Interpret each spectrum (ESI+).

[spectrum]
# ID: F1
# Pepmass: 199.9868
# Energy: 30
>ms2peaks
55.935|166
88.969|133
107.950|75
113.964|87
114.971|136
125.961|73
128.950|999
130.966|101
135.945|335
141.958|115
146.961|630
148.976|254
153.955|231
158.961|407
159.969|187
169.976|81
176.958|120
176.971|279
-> Likely inorganic or metal-containing ion. tR 13.9 min.

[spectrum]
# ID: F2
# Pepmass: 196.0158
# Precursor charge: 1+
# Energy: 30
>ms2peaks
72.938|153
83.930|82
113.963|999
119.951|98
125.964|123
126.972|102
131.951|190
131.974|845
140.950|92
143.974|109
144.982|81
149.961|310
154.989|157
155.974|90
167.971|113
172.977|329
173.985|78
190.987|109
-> Likely inorganic or metal-containing ion. tR 13.9 min.

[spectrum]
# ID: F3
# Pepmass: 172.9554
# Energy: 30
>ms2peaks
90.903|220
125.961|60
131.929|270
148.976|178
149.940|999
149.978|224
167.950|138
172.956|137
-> Likely inorganic or metal-containing ion. tR 13.9 min.

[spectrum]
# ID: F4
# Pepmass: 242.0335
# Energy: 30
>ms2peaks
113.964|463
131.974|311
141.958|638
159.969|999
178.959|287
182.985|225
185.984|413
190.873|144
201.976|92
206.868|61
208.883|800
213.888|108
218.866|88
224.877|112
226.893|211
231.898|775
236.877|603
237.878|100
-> Likely inorganic or metal-containing ion. tR 13.9 min.

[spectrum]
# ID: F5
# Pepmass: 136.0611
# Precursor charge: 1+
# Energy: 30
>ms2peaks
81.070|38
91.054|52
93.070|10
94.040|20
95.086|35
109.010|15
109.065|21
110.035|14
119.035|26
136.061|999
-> The ion is C5H6N5+. tR 13.9 min.

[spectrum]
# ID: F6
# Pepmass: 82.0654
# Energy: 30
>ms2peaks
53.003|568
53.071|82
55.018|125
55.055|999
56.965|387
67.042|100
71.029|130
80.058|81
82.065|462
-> Neutral losses: HCN to 55.055. No confident formula. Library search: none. tR 13.9 min.

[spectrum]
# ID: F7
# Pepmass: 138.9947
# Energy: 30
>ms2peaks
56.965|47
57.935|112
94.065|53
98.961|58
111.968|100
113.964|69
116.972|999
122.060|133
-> Likely inorganic or metal-containing ion. The spectrum may be mixed. tR 13.9 min.

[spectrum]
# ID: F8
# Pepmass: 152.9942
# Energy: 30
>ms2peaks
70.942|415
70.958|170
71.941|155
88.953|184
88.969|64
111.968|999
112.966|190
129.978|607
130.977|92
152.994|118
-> Likely inorganic or metal-containing ion. tR 13.9 min.

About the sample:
Sample origin: Homo sapiens
Strain: RKO
Material: colorectal cancer cells
Treatment: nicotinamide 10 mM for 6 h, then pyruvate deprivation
Method: positive mode, HSS T3 reversed phase
Time: 72 h pyruvate deprivation
Sample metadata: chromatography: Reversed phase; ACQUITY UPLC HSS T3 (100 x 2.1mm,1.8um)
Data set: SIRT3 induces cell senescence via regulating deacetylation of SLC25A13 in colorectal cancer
